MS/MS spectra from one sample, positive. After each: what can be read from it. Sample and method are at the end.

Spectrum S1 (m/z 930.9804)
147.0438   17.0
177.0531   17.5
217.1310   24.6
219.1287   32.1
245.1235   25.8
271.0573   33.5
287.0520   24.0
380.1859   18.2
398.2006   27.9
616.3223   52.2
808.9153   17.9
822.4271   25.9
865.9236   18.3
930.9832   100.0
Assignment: Unknown. Eluted at 5.3 min.

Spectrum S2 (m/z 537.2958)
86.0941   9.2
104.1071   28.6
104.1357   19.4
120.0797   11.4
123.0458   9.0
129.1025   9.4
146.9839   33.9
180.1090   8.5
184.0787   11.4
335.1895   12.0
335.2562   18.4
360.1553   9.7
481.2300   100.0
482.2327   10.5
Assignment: By mass alone: 104.1071 C5H14NO+. Possible markers: 104.1071 (choline). Eluted at 8.1 min.

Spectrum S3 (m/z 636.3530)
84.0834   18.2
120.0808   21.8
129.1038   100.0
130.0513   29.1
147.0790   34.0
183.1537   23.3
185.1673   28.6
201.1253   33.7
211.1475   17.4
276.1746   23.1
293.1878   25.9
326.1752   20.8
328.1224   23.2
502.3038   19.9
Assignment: No annotation. Eluted at 5.1 min.

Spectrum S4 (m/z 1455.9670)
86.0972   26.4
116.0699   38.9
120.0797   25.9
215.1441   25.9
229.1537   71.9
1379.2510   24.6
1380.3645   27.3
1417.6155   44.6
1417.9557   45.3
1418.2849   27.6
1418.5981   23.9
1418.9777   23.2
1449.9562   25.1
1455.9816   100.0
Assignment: By mass alone: 116.0699 C5H10NO2+, 86.0972 C5H12N+. Possible markers: 86.0972 (leucine or isoleucine immonium). Eluted at 6.6 min.

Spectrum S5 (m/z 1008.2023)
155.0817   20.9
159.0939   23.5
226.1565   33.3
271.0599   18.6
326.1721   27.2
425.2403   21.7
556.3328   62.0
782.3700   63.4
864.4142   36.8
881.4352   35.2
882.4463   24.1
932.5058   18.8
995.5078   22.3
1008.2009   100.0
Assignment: No confident match or formula. Eluted at 5.6 min.

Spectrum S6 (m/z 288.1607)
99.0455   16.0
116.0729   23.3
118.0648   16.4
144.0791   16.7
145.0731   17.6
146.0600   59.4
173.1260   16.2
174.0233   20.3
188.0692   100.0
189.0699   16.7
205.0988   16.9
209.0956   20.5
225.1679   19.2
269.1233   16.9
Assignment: Ion C17H22NO3+, likely [M+H]+ of C17H21NO3; structure open. Much of the strong signal is not assigned to this ion. Eluted at 3.1 min.

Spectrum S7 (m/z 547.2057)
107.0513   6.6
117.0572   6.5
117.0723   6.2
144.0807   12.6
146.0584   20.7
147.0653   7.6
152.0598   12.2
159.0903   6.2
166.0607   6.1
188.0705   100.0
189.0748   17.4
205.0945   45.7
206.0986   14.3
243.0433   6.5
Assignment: By mass alone: 144.0807 C10H10N+. Eluted at 3.3 min.

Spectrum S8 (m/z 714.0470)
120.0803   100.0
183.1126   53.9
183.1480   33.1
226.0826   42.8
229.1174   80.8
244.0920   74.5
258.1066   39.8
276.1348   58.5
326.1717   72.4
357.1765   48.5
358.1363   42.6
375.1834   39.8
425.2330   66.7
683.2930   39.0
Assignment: Unassigned. Eluted at 6.5 min.

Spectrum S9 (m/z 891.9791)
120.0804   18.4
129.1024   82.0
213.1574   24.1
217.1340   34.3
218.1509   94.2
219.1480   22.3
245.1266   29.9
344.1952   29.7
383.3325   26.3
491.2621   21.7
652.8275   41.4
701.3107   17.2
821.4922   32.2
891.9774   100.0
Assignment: Unassigned. Eluted at 5.9 min.

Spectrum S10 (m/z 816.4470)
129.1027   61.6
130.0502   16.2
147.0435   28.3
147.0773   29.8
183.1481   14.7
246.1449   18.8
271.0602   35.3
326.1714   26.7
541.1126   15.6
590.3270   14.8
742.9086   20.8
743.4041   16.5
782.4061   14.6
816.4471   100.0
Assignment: By mass alone: 130.0502 C5H8NO3+. Eluted at 5.1 min.

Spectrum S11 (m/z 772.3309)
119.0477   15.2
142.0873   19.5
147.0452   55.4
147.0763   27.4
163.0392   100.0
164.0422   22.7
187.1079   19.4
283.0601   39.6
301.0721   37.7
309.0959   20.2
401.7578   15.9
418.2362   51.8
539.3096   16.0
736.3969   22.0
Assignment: By mass alone: 147.0763 C5H11N2O3+, 142.0873 C7H12NO2+. Eluted at 4.3 min.

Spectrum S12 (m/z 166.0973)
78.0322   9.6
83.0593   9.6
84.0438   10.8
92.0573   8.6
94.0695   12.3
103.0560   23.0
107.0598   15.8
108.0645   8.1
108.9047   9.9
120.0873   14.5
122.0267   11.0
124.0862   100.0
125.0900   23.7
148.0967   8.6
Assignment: Ion formula probably C8H12N3O+. Confidence 0.68. Eluted at 12.6 min.
Assigned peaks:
83.0593 C4H7N2+ (C4H5NO lost)
84.0438 C4H6NO+ (C4H6N2 lost)
107.0598 C6H7N2+ (C2H5NO lost)
124.0862 C6H10N3+ (C2H2O lost)
Structure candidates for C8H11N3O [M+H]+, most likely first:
CC(=O)Nc1ccc(C)c(N)n1 (in silico), p=5%
CC(=O)Nc1nc(N)ccc1C (in silico), p=5%
CC(=O)Nc1cc(C)cc(N)n1 (in silico), p=4%
none of these, p=86%

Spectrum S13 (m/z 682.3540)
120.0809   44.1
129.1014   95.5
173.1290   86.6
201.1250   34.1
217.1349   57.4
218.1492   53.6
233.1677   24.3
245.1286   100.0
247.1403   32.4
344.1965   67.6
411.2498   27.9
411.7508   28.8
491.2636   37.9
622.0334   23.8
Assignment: Unassigned. Eluted at 5.9 min.

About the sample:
Organism: Solanum tuberosum
Mass spectrometer: maXis Impact
Preparation in this study: Potato samples processed by six cooking methods, extracted, 5 ul injected on C18 reversed-phase UHPLC, Bruker maXis Impact, positive-mode LC-MS/MS.
Treatment: Steamed
Strain: Mountain Rose
Method: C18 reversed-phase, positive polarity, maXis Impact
Flesh color: Red
Material: potato tuber
Project: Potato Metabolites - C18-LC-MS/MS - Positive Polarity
